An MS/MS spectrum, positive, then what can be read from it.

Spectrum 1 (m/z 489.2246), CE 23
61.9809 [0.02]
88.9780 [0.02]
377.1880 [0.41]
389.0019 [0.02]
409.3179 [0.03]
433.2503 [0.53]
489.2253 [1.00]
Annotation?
Unassigned. The spectrum may be mixed. RT = 27.7 min

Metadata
Organism or sample type: Homo sapiens
Acquired on: Thermo Orbitrap Exploris 240
Preparation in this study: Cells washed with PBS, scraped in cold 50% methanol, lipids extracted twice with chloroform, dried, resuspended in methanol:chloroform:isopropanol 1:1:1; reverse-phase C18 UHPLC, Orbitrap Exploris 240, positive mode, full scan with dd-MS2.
Time: 48 hours post infection
Strain: HFF-hTERT fibroblasts
Material: cultured fibroblast cells
Treatment: HCMV infection (TB40/E-GFP)
Dataset: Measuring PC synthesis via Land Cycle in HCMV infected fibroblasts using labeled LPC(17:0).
